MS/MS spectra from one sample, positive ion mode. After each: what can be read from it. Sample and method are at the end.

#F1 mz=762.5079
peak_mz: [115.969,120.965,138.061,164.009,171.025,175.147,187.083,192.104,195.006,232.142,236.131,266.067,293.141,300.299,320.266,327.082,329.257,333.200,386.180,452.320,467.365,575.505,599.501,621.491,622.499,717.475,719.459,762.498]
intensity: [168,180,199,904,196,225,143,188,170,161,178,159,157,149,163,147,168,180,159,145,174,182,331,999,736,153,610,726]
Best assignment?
Precursor loses C2H8NO4P to 621.491. tR 580 s.

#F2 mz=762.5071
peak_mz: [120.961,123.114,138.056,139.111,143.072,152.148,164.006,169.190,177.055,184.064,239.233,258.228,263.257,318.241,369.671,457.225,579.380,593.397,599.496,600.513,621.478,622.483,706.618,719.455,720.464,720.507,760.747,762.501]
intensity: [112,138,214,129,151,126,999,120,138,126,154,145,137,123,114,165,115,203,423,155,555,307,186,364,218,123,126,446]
label: [null,null,null,"C7H16NaO+",null,null,null,null,"C10H9O3+",null,null,null,null,null,null,"C22H36NO7P+•",null,null,null,null,null,null,null,"C38H67NNaO8P+•","C38H68NNaO8P+ (loss of C3H6)","C40H74NaO7P+•",null,"precursor"]
Which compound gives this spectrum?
Best ion formula, uncertain: C41H74NNaO8P+. A better scan would help confirm this. Confidence 0.62. tR 582 s.

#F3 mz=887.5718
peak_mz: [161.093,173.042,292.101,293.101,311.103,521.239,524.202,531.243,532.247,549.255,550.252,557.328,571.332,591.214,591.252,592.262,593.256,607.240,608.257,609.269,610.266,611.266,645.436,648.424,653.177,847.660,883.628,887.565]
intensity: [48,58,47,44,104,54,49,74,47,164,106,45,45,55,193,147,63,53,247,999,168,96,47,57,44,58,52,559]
label: ["C6H13N2O3+",null,null,null,"C17H15N2O4+","C28H33N4O6+",null,"C33H31N4O3+",null,"C35H35NO5+•",null,null,null,null,"C36H35N2O6+",null,null,null,null,"C35H37N4O6+",null,null,null,null,null,null,null,"precursor"]
Which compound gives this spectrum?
Best ion formula, uncertain: C55H75N4O6+. A better scan would help confirm this. Confidence 0.82. tR 585 s.
Ranked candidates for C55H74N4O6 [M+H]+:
  0.10 Bacteriochlorophyll B, CC=C1c2cc3[nH]c4c(c3C)C(=O)C(C(=O)OC)c4c3nc(cc4[nH]c(cc(n2)C1C)c(C(C)=O)c4C)C(C)C3CCC(=O)OCC=C(C)CCCC(C)CCCC(C)CCCC(C)C
  0.04 C=Cc1c2[nH]c(c1C)C=C1NC(=C3c4[nH]c(c(C)c4C(=O)C3C(=O)OC)C=c3[nH]c(c(C=O)c3CC)=C2)C(CCC(=O)OCC=C(C)CCCC(C)CCCC(C)CCCC(C)C)C1C
  0.86 other

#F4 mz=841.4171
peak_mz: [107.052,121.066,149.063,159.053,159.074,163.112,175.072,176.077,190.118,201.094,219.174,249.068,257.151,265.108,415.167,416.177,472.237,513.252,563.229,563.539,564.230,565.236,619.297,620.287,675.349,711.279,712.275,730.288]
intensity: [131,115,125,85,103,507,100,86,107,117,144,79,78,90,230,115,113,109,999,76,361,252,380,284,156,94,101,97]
label: [null,"C8H9O+",null,null,null,"C11H15O+",null,null,null,null,"C15H23O+",null,null,"C14H17O5+","C30H23O2+","C30H24O2+•","C34H32O2+•","C29H37O8+","C32H35O9+",null,null,null,null,"C32H44O12+•",null,"C41H43O11+ (loss of C8H18O)",null,null]
What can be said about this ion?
Best ion formula, uncertain: C49H61O12+. A better scan would help confirm this. Confidence 0.76. tR 587 s.
Ranked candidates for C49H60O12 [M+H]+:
  0.14 CC(C)(C)c1cc(CCC(=O)OCC(COC(=O)CCc2ccc(O)cc2)(COC(=O)CCc2ccc(O)cc2)COC(=O)CCc2ccc(O)cc2)cc(C(C)(C)C)c1O
  0.86 other

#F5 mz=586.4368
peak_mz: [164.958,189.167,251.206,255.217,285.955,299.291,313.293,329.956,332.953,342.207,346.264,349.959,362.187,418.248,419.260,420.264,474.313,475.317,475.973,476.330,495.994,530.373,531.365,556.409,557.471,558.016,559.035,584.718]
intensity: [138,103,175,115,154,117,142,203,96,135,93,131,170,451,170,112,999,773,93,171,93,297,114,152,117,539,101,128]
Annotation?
Best ion formula, uncertain: C36H61NO3P+. A better scan would help confirm this. tR 589 s.

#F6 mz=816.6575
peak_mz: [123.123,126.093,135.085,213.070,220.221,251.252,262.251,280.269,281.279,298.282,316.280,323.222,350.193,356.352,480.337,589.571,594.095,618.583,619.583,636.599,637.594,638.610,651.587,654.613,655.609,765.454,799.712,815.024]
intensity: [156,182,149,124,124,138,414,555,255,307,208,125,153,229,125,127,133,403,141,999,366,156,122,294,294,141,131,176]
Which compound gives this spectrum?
Best ion formula, uncertain: C46H90NO10+. tR 594 s.

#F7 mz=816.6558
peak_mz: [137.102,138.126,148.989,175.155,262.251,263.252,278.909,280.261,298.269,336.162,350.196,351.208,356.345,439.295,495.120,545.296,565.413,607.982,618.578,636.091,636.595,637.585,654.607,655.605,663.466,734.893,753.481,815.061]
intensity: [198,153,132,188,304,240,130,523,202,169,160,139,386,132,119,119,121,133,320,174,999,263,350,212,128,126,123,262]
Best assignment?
Ion C46H90NO10+, likely [M+H]+ of C46H89NO10; structure open. tR 595 s.

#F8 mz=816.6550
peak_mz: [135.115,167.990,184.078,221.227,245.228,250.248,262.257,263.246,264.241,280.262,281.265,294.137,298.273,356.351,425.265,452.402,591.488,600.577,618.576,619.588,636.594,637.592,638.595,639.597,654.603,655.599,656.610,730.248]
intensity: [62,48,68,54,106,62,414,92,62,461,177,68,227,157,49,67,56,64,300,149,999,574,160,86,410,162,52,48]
label: [null,null,null,"C16H29+","C18H29+",null,null,null,null,"C18H34NO+",null,null,"C18H36NO2+","C22H46NO2+",null,null,"C33H67O8+",null,"C44H74O+•",null,"C40H78NO4+ (loss of C6H12O6)","C44H77O2+ (loss of C2H13NO8)",null,null,"C40H80NO5+ (loss of C6H10O5)","C44H79O3+ (loss of C2H11NO7)",null,null]
What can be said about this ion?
A weak lead: HexCer 40:1;O4, C46H89NO10, [M+H]+. Confidence 0.65. tR 598 s.

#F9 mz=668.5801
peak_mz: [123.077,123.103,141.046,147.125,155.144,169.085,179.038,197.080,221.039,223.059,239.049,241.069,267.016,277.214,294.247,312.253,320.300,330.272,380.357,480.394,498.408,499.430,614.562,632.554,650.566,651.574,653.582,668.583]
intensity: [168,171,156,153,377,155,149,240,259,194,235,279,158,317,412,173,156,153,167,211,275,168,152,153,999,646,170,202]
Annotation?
Best ion formula, uncertain: C40H78NO6+. tR 599 s.

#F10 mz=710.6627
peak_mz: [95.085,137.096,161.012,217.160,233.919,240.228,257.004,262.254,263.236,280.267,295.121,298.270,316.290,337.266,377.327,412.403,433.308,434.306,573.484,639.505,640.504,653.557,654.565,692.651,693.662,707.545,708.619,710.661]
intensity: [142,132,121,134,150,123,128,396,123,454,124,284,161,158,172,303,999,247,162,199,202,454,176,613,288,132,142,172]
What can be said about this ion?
Best ion formula, uncertain: C44H88NO5+. Some main peaks are unassigned, so the spectrum may be mixed. tR 611 s.

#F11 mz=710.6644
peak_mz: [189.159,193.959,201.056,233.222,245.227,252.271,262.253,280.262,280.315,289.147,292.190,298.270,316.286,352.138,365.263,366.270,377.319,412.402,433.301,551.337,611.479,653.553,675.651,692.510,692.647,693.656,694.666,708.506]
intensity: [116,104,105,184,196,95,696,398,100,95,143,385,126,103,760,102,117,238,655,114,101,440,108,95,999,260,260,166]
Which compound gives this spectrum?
Best ion formula, uncertain: C44H88NO5+. tR 612 s.

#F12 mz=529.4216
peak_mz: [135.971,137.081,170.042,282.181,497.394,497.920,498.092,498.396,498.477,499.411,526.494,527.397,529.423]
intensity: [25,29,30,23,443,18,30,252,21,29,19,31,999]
label: [null,"C5H13O4+",null,null,"C31H54NaO3+ (loss of CH4O)",null,null,null,null,"C31H56NaO3+ (loss of CH2O)",null,null,"precursor"]
What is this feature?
Best ion formula, uncertain: C32H58NaO4+. Confidence 0.72. tR 613 s.
Ranked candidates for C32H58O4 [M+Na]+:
  0.14 COC(C)(C)C(O)CCC(C)C1CCC2(C)C3CCC4C(C)(CO)C(O)CCC4(C)C3(C)CCC12C
  0.86 other

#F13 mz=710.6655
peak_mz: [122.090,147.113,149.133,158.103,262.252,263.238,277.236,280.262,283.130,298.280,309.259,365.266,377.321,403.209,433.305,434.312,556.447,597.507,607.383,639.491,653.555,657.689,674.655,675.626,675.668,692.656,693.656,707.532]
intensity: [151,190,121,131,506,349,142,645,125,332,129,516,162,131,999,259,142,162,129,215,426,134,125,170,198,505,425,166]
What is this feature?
Best ion formula, uncertain: C44H88NO5+. Some main peaks are unassigned, so the spectrum may be mixed. tR 613 s.

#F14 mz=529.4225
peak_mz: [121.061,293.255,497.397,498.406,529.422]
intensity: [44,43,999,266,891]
label: [null,null,"C31H54NaO3+ (loss of CH4O)","C31H55NaO3+•","precursor"]
Identity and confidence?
Best ion formula, uncertain: C32H58NaO4+. A better scan would help confirm this. Confidence 0.71. tR 614 s.

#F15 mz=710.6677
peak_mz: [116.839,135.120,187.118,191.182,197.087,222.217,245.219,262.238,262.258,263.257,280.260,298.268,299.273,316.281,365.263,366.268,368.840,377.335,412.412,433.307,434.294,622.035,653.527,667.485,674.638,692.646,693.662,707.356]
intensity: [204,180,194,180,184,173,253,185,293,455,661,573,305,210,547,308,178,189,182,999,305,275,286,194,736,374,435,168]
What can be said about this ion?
Best ion formula, uncertain: C44H88NO5+. Some main peaks are unassigned, so the spectrum may be mixed. tR 614 s.

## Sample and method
Source: Trachymyrmex septentrionalis fungus garden (with Leucoagaricus fungus)
Acquired on: maXis
Study design: Fungus gardens of the ant Trachymyrmex septentrionalis were collected from colonies at several sites and extracted with dichloromethane-methanol. The study is a survey of fungus garden chemistry by LC-MS/MS, with solvent blanks and standard mixes as controls.
Sample: latitude and longitude as deposited: 34.58 N, 78.45 W; material: fungus garden; extract: dichloromethane-methanol 2:1; method: UPLC C18 reversed phase, maXis Q-TOF, ESI positive; setting: North Carolina (colony collection site); health: healthy
Data set: Fungus-growing T. septentrionalis Gardens Extracts LC-MS/MS
